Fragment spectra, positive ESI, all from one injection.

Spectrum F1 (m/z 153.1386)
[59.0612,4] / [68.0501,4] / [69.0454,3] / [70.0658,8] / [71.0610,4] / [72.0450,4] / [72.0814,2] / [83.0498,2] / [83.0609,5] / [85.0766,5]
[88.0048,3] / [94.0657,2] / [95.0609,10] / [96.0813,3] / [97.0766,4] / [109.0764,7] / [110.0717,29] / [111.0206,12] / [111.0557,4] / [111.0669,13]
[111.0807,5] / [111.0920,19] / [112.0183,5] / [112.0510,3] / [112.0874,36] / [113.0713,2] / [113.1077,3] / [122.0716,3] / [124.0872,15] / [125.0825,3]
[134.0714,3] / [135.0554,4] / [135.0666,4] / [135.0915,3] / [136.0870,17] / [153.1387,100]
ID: Best ion formula, uncertain: C9H17N2+. Another ion of the same compound would help confirm this. Eluted at 12.0 min.

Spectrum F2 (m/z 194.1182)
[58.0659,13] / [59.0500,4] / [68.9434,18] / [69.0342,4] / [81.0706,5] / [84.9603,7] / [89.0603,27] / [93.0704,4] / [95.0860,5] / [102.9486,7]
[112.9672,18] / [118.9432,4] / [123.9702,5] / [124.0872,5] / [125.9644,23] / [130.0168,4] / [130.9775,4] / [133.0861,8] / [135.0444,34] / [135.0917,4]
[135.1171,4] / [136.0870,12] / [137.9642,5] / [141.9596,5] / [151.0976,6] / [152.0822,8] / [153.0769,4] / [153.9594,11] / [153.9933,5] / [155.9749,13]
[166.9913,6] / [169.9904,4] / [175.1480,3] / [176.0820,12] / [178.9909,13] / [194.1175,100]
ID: C11H16NO2+; most likely C11H15NO2 as [M+H]+. No structure assigned. Eluted at 12.1 min.

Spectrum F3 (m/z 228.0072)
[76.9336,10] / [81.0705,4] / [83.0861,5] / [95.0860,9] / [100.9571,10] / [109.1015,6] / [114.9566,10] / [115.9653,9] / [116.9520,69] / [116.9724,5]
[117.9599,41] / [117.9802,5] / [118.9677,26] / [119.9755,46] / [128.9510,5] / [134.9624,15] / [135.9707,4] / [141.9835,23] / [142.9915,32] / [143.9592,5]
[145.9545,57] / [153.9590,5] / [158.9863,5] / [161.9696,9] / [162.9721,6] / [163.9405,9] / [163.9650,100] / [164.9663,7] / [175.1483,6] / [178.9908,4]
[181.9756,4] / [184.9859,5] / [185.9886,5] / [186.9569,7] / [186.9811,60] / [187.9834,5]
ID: Likely inorganic or metal-containing ion. Eluted at 12.1 min.

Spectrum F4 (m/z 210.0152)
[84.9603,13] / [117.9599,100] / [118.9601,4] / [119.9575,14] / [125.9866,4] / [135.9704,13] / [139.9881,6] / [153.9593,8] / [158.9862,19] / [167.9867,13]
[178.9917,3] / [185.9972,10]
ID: Likely inorganic or metal-containing ion. Eluted at 12.1 min.

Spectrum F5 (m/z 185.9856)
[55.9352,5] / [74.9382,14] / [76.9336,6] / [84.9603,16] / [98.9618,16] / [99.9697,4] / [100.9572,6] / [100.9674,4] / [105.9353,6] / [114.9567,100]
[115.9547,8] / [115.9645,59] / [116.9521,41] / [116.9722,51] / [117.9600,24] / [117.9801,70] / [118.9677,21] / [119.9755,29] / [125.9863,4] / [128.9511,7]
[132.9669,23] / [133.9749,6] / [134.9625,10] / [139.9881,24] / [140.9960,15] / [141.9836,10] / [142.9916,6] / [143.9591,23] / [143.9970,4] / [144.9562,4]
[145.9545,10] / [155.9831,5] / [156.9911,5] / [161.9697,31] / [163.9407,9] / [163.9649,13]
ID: Likely inorganic or metal-containing ion. Eluted at 12.2 min.

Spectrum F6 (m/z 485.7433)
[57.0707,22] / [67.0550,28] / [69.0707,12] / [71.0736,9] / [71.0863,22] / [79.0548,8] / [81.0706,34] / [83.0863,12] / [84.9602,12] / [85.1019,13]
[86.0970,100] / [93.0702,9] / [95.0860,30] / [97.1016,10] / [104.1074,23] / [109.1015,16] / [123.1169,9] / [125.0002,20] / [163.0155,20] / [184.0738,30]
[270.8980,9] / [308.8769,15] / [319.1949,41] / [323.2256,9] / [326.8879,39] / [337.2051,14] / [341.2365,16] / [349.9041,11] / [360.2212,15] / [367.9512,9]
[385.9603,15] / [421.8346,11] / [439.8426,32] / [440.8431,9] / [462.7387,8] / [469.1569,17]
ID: By mass alone: 123.1169 C9H15+, 109.1015 C8H13+, 104.1074 C5H14NO+, 97.1016 C7H13+, 95.0860 C7H11+, 93.0702 C7H9+, 86.0970 C5H12N+, 85.1019 C6H13+, 83.0863 C6H11+, 81.0706 C6H9+, 79.0548 C6H7+, 71.0863 C5H11+, 69.0707 C5H9+, 67.0550 C5H7+, 57.0707 C4H9+. Commonly read as 104.1074 (choline), though other structures fit. No formula scored well. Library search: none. Eluted at 12.2 min.

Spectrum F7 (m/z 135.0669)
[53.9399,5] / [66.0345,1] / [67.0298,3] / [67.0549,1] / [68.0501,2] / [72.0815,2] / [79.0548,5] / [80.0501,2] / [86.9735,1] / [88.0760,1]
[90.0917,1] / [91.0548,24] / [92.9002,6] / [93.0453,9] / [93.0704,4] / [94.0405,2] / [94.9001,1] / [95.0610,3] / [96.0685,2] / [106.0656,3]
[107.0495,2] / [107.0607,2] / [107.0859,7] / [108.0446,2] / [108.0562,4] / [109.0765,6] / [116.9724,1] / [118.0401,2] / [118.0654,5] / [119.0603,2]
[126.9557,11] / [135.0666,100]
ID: Best ion formula, uncertain: C6H7N4+. Eluted at 12.2 min.

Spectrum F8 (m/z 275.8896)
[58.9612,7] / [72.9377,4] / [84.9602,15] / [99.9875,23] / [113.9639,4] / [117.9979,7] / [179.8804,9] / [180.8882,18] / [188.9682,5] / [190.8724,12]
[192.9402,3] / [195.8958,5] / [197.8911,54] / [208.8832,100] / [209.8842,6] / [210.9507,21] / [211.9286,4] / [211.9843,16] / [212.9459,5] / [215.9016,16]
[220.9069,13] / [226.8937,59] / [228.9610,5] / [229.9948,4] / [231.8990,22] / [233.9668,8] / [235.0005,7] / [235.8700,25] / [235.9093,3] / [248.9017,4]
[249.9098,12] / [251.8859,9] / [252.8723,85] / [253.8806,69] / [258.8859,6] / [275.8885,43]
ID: Likely inorganic or metal-containing ion. Eluted at 12.3 min.

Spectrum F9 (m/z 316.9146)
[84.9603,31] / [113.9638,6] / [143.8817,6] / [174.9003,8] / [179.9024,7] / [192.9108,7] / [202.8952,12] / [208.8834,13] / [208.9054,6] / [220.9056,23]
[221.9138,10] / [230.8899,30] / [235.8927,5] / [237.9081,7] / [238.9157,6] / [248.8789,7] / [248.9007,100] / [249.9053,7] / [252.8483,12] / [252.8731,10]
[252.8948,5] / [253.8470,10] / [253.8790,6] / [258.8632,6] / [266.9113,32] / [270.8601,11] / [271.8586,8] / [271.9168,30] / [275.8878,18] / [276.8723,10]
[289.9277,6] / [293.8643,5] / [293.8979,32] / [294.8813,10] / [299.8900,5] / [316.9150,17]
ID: Likely inorganic or metal-containing ion. Eluted at 12.3 min.

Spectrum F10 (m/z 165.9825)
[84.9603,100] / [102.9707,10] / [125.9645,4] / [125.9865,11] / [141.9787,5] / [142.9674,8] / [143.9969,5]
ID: Likely inorganic or metal-containing ion. Eluted at 12.5 min.

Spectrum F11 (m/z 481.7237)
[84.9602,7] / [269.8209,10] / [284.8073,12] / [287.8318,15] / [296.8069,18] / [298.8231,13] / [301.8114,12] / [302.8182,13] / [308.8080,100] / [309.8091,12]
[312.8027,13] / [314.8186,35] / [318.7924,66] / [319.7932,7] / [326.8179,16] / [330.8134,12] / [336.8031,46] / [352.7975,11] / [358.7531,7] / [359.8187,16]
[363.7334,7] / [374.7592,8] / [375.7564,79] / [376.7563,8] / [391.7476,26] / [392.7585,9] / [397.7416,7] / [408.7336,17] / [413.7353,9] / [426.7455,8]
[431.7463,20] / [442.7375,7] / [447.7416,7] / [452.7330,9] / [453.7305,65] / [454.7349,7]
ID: Likely inorganic or metal-containing ion. Eluted at 12.5 min.

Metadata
Acquired on: Q Exactive
Method: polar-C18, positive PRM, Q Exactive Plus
Run type: blank
Dataset: Massive UTEP BB Pos PRM 04192019
MassIVE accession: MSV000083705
